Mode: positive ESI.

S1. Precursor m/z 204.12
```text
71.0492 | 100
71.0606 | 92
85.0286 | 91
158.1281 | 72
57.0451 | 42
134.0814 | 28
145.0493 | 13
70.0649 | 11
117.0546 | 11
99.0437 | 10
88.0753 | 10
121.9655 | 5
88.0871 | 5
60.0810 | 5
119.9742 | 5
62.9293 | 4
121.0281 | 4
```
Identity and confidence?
Fragments with one fitting formula: 134.0814 C5H12NO3+. Formula: undetermined. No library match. It comes off at 10.2 min.

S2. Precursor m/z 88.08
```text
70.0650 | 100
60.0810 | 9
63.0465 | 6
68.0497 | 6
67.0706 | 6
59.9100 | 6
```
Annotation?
Formula: undetermined. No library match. It comes off at 10.2 min.

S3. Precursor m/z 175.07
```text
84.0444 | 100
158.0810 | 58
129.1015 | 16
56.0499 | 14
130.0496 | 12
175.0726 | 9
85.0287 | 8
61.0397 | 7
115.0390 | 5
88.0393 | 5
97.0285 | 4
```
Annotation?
Fragments with one fitting formula: 130.0496 C5H8NO3+, 115.0390 C5H7O3+, 85.0287 C4H5O2+, 84.0444 C4H6NO+, 56.0499 C3H6N+. Formula: undetermined. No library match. It comes off at 10.2 min.

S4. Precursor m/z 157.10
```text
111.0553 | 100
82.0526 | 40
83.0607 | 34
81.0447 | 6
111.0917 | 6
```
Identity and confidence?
Formula: undetermined. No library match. It comes off at 10.2 min.

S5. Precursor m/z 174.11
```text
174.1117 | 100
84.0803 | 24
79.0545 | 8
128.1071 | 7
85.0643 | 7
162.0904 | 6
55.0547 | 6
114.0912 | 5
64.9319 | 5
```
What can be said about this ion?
Formula: undetermined. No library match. It comes off at 10.2 min.

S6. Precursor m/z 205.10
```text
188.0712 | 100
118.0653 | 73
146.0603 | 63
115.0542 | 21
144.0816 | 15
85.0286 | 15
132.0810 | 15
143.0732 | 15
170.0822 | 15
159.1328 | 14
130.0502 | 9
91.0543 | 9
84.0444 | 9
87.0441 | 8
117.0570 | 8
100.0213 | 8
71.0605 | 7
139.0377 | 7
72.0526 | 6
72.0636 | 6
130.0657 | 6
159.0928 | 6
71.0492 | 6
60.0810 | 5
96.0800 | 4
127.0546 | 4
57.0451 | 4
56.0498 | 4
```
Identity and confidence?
Fragments with one fitting formula: 115.0542 C9H7+, 91.0543 C7H7+, 87.0441 C4H7O2+, 85.0286 C4H5O2+, 84.0444 C4H6NO+, 71.0605 C3H7N2+, 71.0492 C4H7O+. Formula: undetermined. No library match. It comes off at 10.2 min.

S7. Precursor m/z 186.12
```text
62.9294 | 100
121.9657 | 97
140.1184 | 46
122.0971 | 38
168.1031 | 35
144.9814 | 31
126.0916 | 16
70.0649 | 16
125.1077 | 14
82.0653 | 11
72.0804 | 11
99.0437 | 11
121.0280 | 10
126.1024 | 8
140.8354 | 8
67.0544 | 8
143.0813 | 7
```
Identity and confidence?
Fragments with one fitting formula: 125.1077 C7H13N2+, 72.0804 C4H10N+. Formula: undetermined. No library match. It comes off at 10.2 min.

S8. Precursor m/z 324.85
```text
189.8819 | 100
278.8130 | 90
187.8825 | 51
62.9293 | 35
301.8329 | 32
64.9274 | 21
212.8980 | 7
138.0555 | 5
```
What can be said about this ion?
Likely inorganic or metal-containing ion. Confidence 0.80. It comes off at 10.2 min.

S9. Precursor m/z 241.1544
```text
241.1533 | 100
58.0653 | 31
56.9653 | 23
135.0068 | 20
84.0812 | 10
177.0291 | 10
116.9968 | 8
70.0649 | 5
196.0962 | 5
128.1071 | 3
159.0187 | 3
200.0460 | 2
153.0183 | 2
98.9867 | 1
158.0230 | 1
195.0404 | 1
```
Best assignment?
Fragments with one fitting formula: 128.1071 C7H14NO+, 84.0812 C5H10N+, 70.0649 C4H8N+, 58.0653 C3H8N+. Formula: undetermined. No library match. It comes off at 10.2 min.

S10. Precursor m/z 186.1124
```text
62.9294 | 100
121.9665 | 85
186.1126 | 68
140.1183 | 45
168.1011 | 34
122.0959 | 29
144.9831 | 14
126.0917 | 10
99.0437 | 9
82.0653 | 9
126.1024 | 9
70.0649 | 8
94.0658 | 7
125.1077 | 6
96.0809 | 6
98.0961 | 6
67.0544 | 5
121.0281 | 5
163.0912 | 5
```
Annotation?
Fragments with one fitting formula: 140.1183 C7H14N3+, 126.1024 C6H12N3+, 126.0917 C7H12NO+, 125.1077 C7H13N2+, 99.0437 C5H7O2+, 98.0961 C6H12N+, 96.0809 C6H10N+, 82.0653 C5H8N+, 70.0649 C4H8N+, 67.0544 C5H7+. Formula: undetermined. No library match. It comes off at 10.3 min.

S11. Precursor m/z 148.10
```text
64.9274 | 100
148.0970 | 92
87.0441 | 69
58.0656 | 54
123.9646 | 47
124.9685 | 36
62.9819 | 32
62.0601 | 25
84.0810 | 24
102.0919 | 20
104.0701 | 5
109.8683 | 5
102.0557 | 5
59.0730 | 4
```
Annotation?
Formula: undetermined. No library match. It comes off at 10.3 min.

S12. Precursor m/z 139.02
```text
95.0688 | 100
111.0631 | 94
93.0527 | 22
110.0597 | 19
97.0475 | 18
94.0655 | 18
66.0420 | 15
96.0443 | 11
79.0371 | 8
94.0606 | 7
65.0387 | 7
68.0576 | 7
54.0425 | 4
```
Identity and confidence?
Fragments with one fitting formula: 65.0387 C5H5+. Formula: undetermined. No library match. It comes off at 10.3 min.

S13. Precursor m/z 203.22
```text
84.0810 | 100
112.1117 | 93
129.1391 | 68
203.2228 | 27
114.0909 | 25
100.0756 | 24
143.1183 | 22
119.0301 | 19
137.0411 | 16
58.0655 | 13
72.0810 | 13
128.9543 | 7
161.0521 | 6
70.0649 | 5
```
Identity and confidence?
Formula: undetermined. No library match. It comes off at 10.3 min.

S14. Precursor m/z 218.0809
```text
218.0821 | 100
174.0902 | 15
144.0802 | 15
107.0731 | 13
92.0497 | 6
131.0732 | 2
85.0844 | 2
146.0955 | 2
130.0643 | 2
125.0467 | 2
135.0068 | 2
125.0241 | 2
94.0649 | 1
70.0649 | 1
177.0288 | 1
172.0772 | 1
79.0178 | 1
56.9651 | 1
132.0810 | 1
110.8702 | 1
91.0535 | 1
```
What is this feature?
Fragments with one fitting formula: 132.0810 C9H10N+, 94.0649 C6H8N+, 92.0497 C6H6N+, 79.0178 C5H3O+, 70.0649 C4H8N+. Formula: undetermined. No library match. It comes off at 10.3 min.

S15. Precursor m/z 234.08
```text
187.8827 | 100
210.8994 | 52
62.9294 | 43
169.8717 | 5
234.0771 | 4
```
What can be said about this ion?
Likely inorganic or metal-containing ion. Confidence 0.80. It comes off at 10.3 min.

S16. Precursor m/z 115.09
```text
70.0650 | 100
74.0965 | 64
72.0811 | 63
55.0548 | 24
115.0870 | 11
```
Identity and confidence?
Formula: undetermined. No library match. It comes off at 10.3 min.

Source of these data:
Organism or sample type: Homo sapiens
Instrument: Q Exactive
Clinical group: resistant hypertension patients
Extract: chloroform/methanol/water (1:3:1)
Material: urine
Smoking: NonSmoker
Method: pHILIC, Q Exactive, positive mode MS/MS
Data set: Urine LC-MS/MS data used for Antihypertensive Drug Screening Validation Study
